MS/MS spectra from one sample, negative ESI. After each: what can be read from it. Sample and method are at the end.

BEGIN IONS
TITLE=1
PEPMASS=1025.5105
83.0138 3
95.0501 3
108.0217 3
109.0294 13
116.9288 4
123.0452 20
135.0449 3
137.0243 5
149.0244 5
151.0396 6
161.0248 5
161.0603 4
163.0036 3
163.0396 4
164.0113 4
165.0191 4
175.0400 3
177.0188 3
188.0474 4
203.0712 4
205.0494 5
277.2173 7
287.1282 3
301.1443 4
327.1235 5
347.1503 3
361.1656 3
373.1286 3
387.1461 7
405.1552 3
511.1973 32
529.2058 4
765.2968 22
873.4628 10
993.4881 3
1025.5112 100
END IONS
Fragments with one fitting formula: 149.0244 C8H5O3-, 137.0243 C7H5O3-, 123.0452 C7H7O2-, 109.0294 C6H5O2-, 95.0501 C6H7O-, 83.0138 C4H3O2-. CE 27.5.

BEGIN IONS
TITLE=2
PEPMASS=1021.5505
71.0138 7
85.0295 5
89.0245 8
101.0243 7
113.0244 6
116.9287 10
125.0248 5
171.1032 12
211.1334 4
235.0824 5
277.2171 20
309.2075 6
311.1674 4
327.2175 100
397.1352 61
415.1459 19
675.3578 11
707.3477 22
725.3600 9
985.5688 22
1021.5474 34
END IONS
Fragments with one fitting formula: 171.1032 C9H15O3-, 125.0248 C6H5O3-, 113.0244 C5H5O3-, 101.0243 C4H5O3-, 89.0245 C3H5O3-, 71.0138 C3H3O2-. CE 27.5.

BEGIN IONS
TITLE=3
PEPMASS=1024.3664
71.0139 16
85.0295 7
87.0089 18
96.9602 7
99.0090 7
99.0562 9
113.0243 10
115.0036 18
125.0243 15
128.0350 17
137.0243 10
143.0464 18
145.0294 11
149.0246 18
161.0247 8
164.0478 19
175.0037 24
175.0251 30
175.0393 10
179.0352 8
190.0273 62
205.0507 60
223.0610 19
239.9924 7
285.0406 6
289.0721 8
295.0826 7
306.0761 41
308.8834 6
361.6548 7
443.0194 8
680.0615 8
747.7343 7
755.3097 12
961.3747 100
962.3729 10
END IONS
Fragments with one fitting formula: 143.0464 C5H7N2O3-, 137.0243 C7H5O3-, 128.0350 C5H6NO3-, 125.0243 C6H5O3-, 115.0036 C4H3O4-, 113.0243 C5H5O3-, 99.0562 C4H7N2O-, 99.0090 C4H3O3-, 87.0089 C3H3O3-, 85.0295 C4H5O2-, 71.0139 C3H3O2-. CE 27.5.

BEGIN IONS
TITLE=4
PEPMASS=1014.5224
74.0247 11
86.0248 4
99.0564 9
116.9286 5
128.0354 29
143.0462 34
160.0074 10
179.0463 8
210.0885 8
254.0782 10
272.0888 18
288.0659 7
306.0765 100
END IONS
Fragments with one fitting formula: 143.0462 C5H7N2O3-, 128.0354 C5H6NO3-, 99.0564 C4H7N2O-, 74.0247 C2H4NO2-. CE 27.5.

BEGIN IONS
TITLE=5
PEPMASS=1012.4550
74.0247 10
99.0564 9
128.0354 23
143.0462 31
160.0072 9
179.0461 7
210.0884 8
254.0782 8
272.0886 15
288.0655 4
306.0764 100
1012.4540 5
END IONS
Fragments with one fitting formula: 143.0462 C5H7N2O3-, 128.0354 C5H6NO3-, 99.0564 C4H7N2O-, 74.0247 C2H4NO2-. CE 27.5.

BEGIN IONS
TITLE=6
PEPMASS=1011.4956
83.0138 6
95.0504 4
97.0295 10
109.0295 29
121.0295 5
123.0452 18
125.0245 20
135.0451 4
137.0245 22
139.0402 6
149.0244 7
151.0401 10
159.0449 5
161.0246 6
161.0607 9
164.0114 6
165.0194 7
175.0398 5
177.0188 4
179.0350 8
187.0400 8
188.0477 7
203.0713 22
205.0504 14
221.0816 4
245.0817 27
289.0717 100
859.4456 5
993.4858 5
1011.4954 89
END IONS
Fragments with one fitting formula: 149.0244 C8H5O3-, 139.0402 C7H7O3-, 125.0245 C6H5O3-, 123.0452 C7H7O2-, 109.0295 C6H5O2-, 97.0295 C5H5O2-, 83.0138 C4H3O2-. CE 27.5.

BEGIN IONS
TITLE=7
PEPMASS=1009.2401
109.0295 14 C6H5O2-
117.0345 6 C8H5O-
123.0452 10 C7H7O2-
125.0245 100 C6H5O3-
133.0295 5 C8H5O2-
137.0244 23 C7H5O3-
149.0243 5 C8H5O3-
151.0401 10 C8H7O3-
161.0244 25 C9H5O3-
163.0399 5 C9H7O3-
164.0111 4
175.0399 7 C10H7O3-
179.0351 5 C9H7O4-
187.0407 5 C11H7O3-
203.0712 9 C12H11O3-
205.0504 6 C11H9O4-
245.0816 12 C14H13O4-
255.0303 6
273.0401 5 C14H9O6-
283.0611 23 C16H11O5-
287.0558 12 C15H11O6-
289.0717 60 C15H13O6-
299.0566 7 C16H11O6-
311.0559 31 C17H11O6-
407.0770 47 C22H15O8-
425.0875 52 C22H17O9-
431.0982 22 C21H19O10-
451.1035 16 C24H19O9-
577.1348 39 C30H25O12-
END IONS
Ion formula probably C51H45O22-. (p = 0.59). CE 27.5.

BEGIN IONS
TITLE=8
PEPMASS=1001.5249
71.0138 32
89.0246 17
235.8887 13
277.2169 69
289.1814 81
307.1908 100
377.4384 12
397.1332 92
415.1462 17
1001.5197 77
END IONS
Fragments with one fitting formula: 89.0246 C3H5O3-, 71.0138 C3H3O2-. Possible markers: 89.0246 (lactate). CE 27.5.

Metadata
Study organism: Tamarindus indica
Mass spectrometer: Q Exactive
Project: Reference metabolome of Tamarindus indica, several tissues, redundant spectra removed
